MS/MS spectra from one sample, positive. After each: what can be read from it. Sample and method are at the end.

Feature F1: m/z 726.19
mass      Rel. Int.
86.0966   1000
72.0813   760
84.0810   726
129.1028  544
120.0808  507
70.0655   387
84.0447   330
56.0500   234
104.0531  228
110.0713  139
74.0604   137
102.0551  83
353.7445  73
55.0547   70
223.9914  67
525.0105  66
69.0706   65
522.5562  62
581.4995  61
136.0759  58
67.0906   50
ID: Low-mass fragments fit 136.0759 C8H10NO+, 129.1028 C6H13N2O+, 120.0808 C8H10N+, 110.0713 C5H8N3+, 102.0551 C4H8NO2+, 86.0966 C5H12N+, 84.0810 C5H10N+, 84.0447 C4H6NO+, 74.0604 C3H8NO+, 72.0813 C4H10N+, 70.0655 C4H8N+, 69.0706 C5H9+, 56.0500 C3H6N+, 55.0547 C4H7+. Often a marker: 120.0808 (phenylalanine immonium), 86.0966 (leucine or isoleucine immonium), 84.0810 (lysine or pipecolate immonium); isomers are possible. It comes off at 4.3 min.

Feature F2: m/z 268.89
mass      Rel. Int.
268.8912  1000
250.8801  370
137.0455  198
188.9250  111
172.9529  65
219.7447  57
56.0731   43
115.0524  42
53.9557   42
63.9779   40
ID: Likely inorganic or metal-containing ion. Estimated probability 0.65. It comes off at 0.5 min.

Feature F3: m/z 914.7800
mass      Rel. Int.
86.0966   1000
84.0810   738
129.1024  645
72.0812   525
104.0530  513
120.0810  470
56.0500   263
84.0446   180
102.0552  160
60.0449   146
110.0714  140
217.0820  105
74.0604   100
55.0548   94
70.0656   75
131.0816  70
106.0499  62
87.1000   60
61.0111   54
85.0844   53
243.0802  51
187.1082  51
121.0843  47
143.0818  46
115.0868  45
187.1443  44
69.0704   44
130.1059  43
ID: Low-mass fragments fit 131.0816 C5H11N2O2+, 129.1024 C6H13N2O+, 120.0810 C8H10N+, 110.0714 C5H8N3+, 106.0499 C3H8NO3+, 102.0552 C4H8NO2+, 86.0966 C5H12N+, 84.0810 C5H10N+, 84.0446 C4H6NO+, 74.0604 C3H8NO+, 72.0812 C4H10N+, 70.0656 C4H8N+, 60.0449 C2H6NO+, 56.0500 C3H6N+, 55.0548 C4H7+. Often a marker: 120.0810 (phenylalanine immonium), 86.0966 (leucine or isoleucine immonium), 84.0810 (lysine or pipecolate immonium); isomers are possible. It comes off at 4.2 min.

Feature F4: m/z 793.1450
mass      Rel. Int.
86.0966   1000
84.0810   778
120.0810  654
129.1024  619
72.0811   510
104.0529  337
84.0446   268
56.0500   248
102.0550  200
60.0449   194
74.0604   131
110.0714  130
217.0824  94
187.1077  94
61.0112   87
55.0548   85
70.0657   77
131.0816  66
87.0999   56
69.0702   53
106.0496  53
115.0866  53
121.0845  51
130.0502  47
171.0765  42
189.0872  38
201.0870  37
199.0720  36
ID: Low-mass fragments fit 131.0816 C5H11N2O2+, 129.1024 C6H13N2O+, 120.0810 C8H10N+, 115.0866 C5H11N2O+, 110.0714 C5H8N3+, 106.0496 C3H8NO3+, 102.0550 C4H8NO2+, 86.0966 C5H12N+, 84.0810 C5H10N+, 84.0446 C4H6NO+, 74.0604 C3H8NO+, 72.0811 C4H10N+, 70.0657 C4H8N+, 69.0702 C5H9+, 60.0449 C2H6NO+, 56.0500 C3H6N+, 55.0548 C4H7+. Often a marker: 120.0810 (phenylalanine immonium), 86.0966 (leucine or isoleucine immonium), 84.0810 (lysine or pipecolate immonium); isomers are possible. It comes off at 4.2 min.

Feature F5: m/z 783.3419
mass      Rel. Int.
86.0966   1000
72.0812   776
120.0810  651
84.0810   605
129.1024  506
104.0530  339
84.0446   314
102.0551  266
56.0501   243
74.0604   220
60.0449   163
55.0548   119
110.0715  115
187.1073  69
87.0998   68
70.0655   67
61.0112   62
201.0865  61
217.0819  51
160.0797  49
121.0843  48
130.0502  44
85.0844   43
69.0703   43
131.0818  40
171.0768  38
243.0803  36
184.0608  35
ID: Low-mass fragments fit 129.1024 C6H13N2O+, 120.0810 C8H10N+, 110.0715 C5H8N3+, 102.0551 C4H8NO2+, 86.0966 C5H12N+, 84.0810 C5H10N+, 84.0446 C4H6NO+, 74.0604 C3H8NO+, 72.0812 C4H10N+, 70.0655 C4H8N+, 60.0449 C2H6NO+, 56.0501 C3H6N+, 55.0548 C4H7+. Often a marker: 120.0810 (phenylalanine immonium), 86.0966 (leucine or isoleucine immonium), 84.0810 (lysine or pipecolate immonium); isomers are possible. It comes off at 4.2 min.

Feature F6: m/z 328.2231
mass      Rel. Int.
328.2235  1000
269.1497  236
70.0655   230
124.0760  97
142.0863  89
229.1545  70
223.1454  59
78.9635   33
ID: Low-mass fragments fit 142.0863 C7H12NO2+, 124.0760 C7H10NO+, 70.0655 C4H8N+. Often a marker: 70.0655 (proline immonium); isomers are possible. It comes off at 0.5 min.

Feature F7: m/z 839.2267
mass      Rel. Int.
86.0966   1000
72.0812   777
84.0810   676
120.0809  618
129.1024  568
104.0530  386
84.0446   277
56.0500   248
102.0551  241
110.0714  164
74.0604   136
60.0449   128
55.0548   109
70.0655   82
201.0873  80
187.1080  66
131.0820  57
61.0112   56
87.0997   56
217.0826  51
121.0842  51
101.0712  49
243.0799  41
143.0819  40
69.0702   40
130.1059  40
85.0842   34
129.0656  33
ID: Low-mass fragments fit 131.0820 C5H11N2O2+, 129.1024 C6H13N2O+, 120.0809 C8H10N+, 110.0714 C5H8N3+, 102.0551 C4H8NO2+, 86.0966 C5H12N+, 84.0810 C5H10N+, 84.0446 C4H6NO+, 74.0604 C3H8NO+, 72.0812 C4H10N+, 70.0655 C4H8N+, 60.0449 C2H6NO+, 56.0500 C3H6N+, 55.0548 C4H7+. Often a marker: 120.0809 (phenylalanine immonium), 110.0714 (histidine immonium), 86.0966 (leucine or isoleucine immonium); isomers are possible. It comes off at 4.1 min.

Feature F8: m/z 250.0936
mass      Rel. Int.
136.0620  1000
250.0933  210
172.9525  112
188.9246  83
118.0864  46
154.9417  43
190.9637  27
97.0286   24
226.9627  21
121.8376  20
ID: Low-mass fragments fit 136.0620 C5H6N5+. Often a marker: 136.0620 (protonated adenine); isomers are possible. It comes off at 0.4 min.

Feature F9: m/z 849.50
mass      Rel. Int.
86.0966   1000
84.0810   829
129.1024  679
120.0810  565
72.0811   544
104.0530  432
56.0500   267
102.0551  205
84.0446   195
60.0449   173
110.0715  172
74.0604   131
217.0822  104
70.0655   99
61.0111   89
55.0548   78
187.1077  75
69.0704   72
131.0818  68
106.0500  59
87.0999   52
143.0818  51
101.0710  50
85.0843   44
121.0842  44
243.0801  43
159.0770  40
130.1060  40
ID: Low-mass fragments fit 143.0818 C6H11N2O2+, 131.0818 C5H11N2O2+, 129.1024 C6H13N2O+, 120.0810 C8H10N+, 110.0715 C5H8N3+, 106.0500 C3H8NO3+, 102.0551 C4H8NO2+, 101.0710 C4H9N2O+, 86.0966 C5H12N+, 84.0810 C5H10N+, 84.0446 C4H6NO+, 74.0604 C3H8NO+, 72.0811 C4H10N+, 70.0655 C4H8N+, 69.0704 C5H9+, 60.0449 C2H6NO+, 56.0500 C3H6N+, 55.0548 C4H7+. Often a marker: 120.0810 (phenylalanine immonium), 110.0715 (histidine immonium), 86.0966 (leucine or isoleucine immonium); isomers are possible. It comes off at 4.2 min.

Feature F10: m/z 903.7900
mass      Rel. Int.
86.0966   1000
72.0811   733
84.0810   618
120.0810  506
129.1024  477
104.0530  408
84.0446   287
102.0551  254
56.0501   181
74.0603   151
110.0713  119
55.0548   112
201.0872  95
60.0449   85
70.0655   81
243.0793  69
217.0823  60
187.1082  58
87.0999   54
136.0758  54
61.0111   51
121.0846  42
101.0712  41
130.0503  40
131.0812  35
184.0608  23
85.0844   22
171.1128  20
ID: Low-mass fragments fit 136.0758 C8H10NO+, 129.1024 C6H13N2O+, 120.0810 C8H10N+, 110.0713 C5H8N3+, 102.0551 C4H8NO2+, 86.0966 C5H12N+, 84.0810 C5H10N+, 84.0446 C4H6NO+, 74.0603 C3H8NO+, 72.0811 C4H10N+, 70.0655 C4H8N+, 60.0449 C2H6NO+, 56.0501 C3H6N+, 55.0548 C4H7+. Often a marker: 120.0810 (phenylalanine immonium), 86.0966 (leucine or isoleucine immonium), 84.0810 (lysine or pipecolate immonium); isomers are possible. It comes off at 4.2 min.

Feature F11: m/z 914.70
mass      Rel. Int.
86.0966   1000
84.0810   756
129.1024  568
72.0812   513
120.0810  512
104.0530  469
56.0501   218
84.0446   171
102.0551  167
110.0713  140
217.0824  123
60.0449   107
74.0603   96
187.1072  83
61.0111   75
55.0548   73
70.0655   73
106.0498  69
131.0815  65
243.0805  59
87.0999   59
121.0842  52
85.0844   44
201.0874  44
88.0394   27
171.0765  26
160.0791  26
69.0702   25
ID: Low-mass fragments fit 131.0815 C5H11N2O2+, 129.1024 C6H13N2O+, 120.0810 C8H10N+, 110.0713 C5H8N3+, 106.0498 C3H8NO3+, 102.0551 C4H8NO2+, 86.0966 C5H12N+, 84.0810 C5H10N+, 84.0446 C4H6NO+, 74.0603 C3H8NO+, 72.0812 C4H10N+, 70.0655 C4H8N+, 60.0449 C2H6NO+, 56.0501 C3H6N+, 55.0548 C4H7+. Often a marker: 120.0810 (phenylalanine immonium), 86.0966 (leucine or isoleucine immonium), 84.0810 (lysine or pipecolate immonium); isomers are possible. It comes off at 4.3 min.

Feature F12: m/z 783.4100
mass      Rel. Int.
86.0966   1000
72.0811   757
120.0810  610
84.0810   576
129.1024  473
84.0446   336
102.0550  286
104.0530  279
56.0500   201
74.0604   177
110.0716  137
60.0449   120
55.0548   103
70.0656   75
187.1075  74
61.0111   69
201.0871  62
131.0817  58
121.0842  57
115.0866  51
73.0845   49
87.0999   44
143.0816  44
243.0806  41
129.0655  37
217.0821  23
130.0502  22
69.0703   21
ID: Low-mass fragments fit 131.0817 C5H11N2O2+, 129.1024 C6H13N2O+, 120.0810 C8H10N+, 115.0866 C5H11N2O+, 110.0716 C5H8N3+, 102.0550 C4H8NO2+, 86.0966 C5H12N+, 84.0810 C5H10N+, 84.0446 C4H6NO+, 74.0604 C3H8NO+, 72.0811 C4H10N+, 70.0656 C4H8N+, 60.0449 C2H6NO+, 56.0500 C3H6N+, 55.0548 C4H7+. Often a marker: 120.0810 (phenylalanine immonium), 86.0966 (leucine or isoleucine immonium), 84.0810 (lysine or pipecolate immonium); isomers are possible. It comes off at 4.3 min.

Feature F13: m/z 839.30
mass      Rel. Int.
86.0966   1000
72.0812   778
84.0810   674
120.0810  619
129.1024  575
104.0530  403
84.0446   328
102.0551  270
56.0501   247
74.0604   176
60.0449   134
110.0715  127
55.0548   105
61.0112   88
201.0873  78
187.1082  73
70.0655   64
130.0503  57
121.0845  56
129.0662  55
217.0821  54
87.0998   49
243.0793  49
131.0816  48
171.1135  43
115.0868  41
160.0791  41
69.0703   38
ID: Low-mass fragments fit 130.0503 C5H8NO3+, 129.1024 C6H13N2O+, 129.0662 C5H9N2O2+, 120.0810 C8H10N+, 110.0715 C5H8N3+, 102.0551 C4H8NO2+, 86.0966 C5H12N+, 84.0810 C5H10N+, 84.0446 C4H6NO+, 74.0604 C3H8NO+, 72.0812 C4H10N+, 70.0655 C4H8N+, 60.0449 C2H6NO+, 56.0501 C3H6N+, 55.0548 C4H7+. Often a marker: 120.0810 (phenylalanine immonium), 86.0966 (leucine or isoleucine immonium), 84.0810 (lysine or pipecolate immonium); isomers are possible. It comes off at 4.1 min.

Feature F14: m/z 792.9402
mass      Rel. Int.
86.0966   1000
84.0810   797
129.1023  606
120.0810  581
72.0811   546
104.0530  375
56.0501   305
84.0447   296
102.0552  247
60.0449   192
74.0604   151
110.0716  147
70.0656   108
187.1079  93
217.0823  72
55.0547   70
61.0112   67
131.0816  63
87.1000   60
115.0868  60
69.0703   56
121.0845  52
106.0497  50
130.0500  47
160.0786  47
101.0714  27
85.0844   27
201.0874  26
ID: Low-mass fragments fit 131.0816 C5H11N2O2+, 129.1023 C6H13N2O+, 120.0810 C8H10N+, 115.0868 C5H11N2O+, 110.0716 C5H8N3+, 106.0497 C3H8NO3+, 102.0552 C4H8NO2+, 86.0966 C5H12N+, 84.0810 C5H10N+, 84.0447 C4H6NO+, 74.0604 C3H8NO+, 72.0811 C4H10N+, 70.0656 C4H8N+, 69.0703 C5H9+, 60.0449 C2H6NO+, 56.0501 C3H6N+, 55.0547 C4H7+. Often a marker: 120.0810 (phenylalanine immonium), 86.0966 (leucine or isoleucine immonium), 84.0810 (lysine or pipecolate immonium); isomers are possible. It comes off at 4.2 min.

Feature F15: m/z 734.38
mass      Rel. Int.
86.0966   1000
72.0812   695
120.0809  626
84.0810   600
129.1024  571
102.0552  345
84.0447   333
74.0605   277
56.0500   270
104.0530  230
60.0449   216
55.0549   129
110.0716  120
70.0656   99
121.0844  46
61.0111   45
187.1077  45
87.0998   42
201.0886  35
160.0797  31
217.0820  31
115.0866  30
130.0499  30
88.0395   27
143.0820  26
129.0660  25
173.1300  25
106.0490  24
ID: Low-mass fragments fit 129.1024 C6H13N2O+, 120.0809 C8H10N+, 110.0716 C5H8N3+, 102.0552 C4H8NO2+, 86.0966 C5H12N+, 84.0810 C5H10N+, 84.0447 C4H6NO+, 74.0605 C3H8NO+, 72.0812 C4H10N+, 70.0656 C4H8N+, 60.0449 C2H6NO+, 56.0500 C3H6N+. Often a marker: 120.0809 (phenylalanine immonium), 86.0966 (leucine or isoleucine immonium), 84.0810 (lysine or pipecolate immonium); isomers are possible. It comes off at 4.3 min.

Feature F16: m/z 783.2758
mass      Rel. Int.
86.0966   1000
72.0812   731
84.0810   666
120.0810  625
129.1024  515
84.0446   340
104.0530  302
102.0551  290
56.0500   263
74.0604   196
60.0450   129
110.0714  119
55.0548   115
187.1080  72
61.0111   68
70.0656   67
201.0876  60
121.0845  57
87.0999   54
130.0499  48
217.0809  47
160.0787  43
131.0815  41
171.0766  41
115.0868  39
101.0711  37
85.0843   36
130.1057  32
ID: Low-mass fragments fit 129.1024 C6H13N2O+, 120.0810 C8H10N+, 110.0714 C5H8N3+, 102.0551 C4H8NO2+, 86.0966 C5H12N+, 84.0810 C5H10N+, 84.0446 C4H6NO+, 74.0604 C3H8NO+, 72.0812 C4H10N+, 70.0656 C4H8N+, 60.0450 C2H6NO+, 56.0500 C3H6N+, 55.0548 C4H7+. Often a marker: 120.0810 (phenylalanine immonium), 86.0966 (leucine or isoleucine immonium), 84.0810 (lysine or pipecolate immonium); isomers are possible. It comes off at 4.1 min.

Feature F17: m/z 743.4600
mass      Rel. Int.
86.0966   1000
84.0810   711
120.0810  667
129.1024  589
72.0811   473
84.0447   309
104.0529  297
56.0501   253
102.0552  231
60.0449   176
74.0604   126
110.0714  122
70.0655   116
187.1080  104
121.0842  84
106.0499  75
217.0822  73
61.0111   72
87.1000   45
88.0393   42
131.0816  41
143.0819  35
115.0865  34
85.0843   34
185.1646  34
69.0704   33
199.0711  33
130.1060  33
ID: Low-mass fragments fit 129.1024 C6H13N2O+, 120.0810 C8H10N+, 110.0714 C5H8N3+, 106.0499 C3H8NO3+, 102.0552 C4H8NO2+, 86.0966 C5H12N+, 84.0810 C5H10N+, 84.0447 C4H6NO+, 74.0604 C3H8NO+, 72.0811 C4H10N+, 70.0655 C4H8N+, 60.0449 C2H6NO+, 56.0501 C3H6N+. Often a marker: 120.0810 (phenylalanine immonium), 86.0966 (leucine or isoleucine immonium), 84.0810 (lysine or pipecolate immonium); isomers are possible. It comes off at 4.2 min.

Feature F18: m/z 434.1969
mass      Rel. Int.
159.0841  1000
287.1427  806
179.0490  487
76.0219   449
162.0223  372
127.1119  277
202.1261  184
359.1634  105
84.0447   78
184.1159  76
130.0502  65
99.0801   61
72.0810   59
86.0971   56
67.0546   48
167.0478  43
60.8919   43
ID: Low-mass fragments fit 130.0502 C5H8NO3+, 127.1119 C8H15O+, 99.0801 C6H11O+, 86.0971 C5H12N+, 84.0447 C4H6NO+, 72.0810 C4H10N+. It comes off at 3.2 min.

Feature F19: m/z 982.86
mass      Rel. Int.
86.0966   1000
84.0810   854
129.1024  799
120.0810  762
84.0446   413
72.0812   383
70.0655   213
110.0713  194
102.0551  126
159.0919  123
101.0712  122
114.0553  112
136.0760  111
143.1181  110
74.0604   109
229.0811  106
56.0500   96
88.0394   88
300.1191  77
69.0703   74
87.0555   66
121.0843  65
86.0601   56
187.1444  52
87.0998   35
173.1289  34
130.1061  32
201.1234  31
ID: Low-mass fragments fit 159.0919 C10H11N2+, 143.1181 C7H15N2O+, 136.0760 C8H10NO+, 129.1024 C6H13N2O+, 120.0810 C8H10N+, 114.0553 C5H8NO2+, 110.0713 C5H8N3+, 102.0551 C4H8NO2+, 101.0712 C4H9N2O+, 88.0394 C3H6NO2+, 87.0555 C3H7N2O+, 86.0966 C5H12N+, 86.0601 C4H8NO+, 84.0810 C5H10N+, 84.0446 C4H6NO+, 74.0604 C3H8NO+, 72.0812 C4H10N+, 70.0655 C4H8N+, 69.0703 C5H9+, 56.0500 C3H6N+. Often a marker: 120.0810 (phenylalanine immonium), 110.0713 (histidine immonium), 86.0966 (leucine or isoleucine immonium); isomers are possible. It comes off at 4.1 min.

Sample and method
Source: Mus musculus
Acquired on: Q Exactive
Method: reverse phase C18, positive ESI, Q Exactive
Extract: methanol-water (1:1)
Project: ABX 3D Mouse Plates 1-16
